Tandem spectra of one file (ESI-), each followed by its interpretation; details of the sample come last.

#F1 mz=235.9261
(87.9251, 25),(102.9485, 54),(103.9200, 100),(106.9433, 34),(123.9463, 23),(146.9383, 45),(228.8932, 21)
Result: Reads as inorganic or metal-containing ion. (p = 0.80). Elutes at 6.7 min. Collision energy 30.

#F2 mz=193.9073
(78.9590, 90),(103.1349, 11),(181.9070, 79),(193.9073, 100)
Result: Reads as inorganic or metal-containing ion. This scan alone may not settle the call. (p = 0.78). Elutes at 7.1 min. Collision energy 30.

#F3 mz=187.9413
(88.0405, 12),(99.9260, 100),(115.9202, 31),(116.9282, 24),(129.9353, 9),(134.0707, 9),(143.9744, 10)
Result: Reads as inorganic or metal-containing ion. (p = 0.80). Elutes at 7.0 min. Collision energy 30.

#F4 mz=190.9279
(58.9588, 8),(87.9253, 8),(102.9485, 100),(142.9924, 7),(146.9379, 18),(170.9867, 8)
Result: Reads as inorganic or metal-containing ion. (p = 0.80). Elutes at 6.6 min. Collision energy 30.

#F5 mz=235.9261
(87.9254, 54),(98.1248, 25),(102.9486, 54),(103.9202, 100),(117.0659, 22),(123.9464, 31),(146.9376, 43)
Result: Reads as inorganic or metal-containing ion. (p = 0.80). Elutes at 6.9 min. Collision energy 30.

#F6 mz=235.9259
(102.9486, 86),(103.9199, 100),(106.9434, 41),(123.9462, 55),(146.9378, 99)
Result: Reads as inorganic or metal-containing ion. (p = 0.65). Elutes at 6.9 min. Collision energy 30.

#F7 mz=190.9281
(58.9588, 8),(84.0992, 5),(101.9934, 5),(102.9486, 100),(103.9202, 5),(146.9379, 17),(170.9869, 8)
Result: Reads as inorganic or metal-containing ion. (p = 0.80). Elutes at 6.8 min. Collision energy 30.

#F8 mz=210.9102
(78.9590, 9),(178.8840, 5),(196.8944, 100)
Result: Reads as inorganic or metal-containing ion. (p = 0.80). Elutes at 7.0 min. Collision energy 30.

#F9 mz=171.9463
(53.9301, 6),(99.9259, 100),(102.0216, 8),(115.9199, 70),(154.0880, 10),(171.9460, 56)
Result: Reads as inorganic or metal-containing ion. (p = 0.80). Elutes at 6.9 min. Collision energy 30.

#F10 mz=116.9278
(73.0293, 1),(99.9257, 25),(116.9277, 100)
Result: Reads as inorganic or metal-containing ion. (p = 0.65). Elutes at 7.0 min. Collision energy 30.

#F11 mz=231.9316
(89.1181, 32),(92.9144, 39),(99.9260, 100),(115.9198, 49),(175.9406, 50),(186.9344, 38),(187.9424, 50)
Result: Reads as inorganic or metal-containing ion. (p = 0.80). Elutes at 6.9 min. Collision energy 30.

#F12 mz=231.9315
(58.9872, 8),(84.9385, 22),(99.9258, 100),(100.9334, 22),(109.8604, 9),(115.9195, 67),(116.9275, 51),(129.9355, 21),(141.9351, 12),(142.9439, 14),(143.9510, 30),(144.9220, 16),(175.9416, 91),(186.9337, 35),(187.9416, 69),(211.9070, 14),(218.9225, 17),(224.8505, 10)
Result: Reads as inorganic or metal-containing ion. (p = 0.80). Elutes at 7.0 min. Collision energy 30.

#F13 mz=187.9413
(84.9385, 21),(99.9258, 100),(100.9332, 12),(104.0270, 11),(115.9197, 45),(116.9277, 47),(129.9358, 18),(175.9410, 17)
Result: Reads as inorganic or metal-containing ion. (p = 0.80). Elutes at 7.1 min. Collision energy 30.

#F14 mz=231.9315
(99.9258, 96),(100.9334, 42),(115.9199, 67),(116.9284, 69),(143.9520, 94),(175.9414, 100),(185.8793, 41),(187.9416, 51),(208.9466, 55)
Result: Reads as inorganic or metal-containing ion. (p = 0.80). Elutes at 6.9 min. Collision energy 30.

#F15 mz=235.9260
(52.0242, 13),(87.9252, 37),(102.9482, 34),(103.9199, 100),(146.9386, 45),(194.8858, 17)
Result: Reads as inorganic or metal-containing ion. (p = 0.80). Elutes at 6.8 min. Collision energy 30.

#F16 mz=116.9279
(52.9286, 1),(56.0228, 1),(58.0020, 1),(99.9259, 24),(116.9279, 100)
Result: Reads as inorganic or metal-containing ion. (p = 0.65). Elutes at 6.6 min. Collision energy 30.

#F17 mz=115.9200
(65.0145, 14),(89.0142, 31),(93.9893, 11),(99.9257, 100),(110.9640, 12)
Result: Reads as inorganic or metal-containing ion. This scan alone may not settle the call. (p = 0.77). Elutes at 7.1 min. Collision energy 30.

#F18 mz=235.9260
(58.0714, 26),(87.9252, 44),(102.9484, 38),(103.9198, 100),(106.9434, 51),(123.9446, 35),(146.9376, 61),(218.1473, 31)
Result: Reads as inorganic or metal-containing ion. (p = 0.80). Elutes at 7.1 min. Collision energy 30.

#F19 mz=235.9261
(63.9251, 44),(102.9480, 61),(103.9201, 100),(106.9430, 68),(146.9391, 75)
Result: Reads as inorganic or metal-containing ion. (p = 0.65). Elutes at 7.0 min. Collision energy 30.

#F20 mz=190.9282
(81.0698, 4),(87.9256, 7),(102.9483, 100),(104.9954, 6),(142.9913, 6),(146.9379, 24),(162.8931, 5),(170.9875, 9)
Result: Reads as inorganic or metal-containing ion. (p = 0.80). Elutes at 6.7 min. Collision energy 30.

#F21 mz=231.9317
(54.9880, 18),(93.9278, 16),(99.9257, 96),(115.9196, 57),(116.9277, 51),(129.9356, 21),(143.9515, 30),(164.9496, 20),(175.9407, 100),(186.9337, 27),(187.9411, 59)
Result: Reads as inorganic or metal-containing ion. (p = 0.80). Elutes at 7.2 min. Collision energy 30.

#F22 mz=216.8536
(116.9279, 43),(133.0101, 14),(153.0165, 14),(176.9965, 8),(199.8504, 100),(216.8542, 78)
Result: Reads as inorganic or metal-containing ion. (p = 0.65). Elutes at 7.1 min. Collision energy 30.

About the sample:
Instrument: Thermo Q Exactive HF hybrid Orbitrap
This injection: run type: pooled QC; chromatography: HILIC; XBridge BEH Amide (100 x 2.1mm,2.5um); material: HEK cells
Title: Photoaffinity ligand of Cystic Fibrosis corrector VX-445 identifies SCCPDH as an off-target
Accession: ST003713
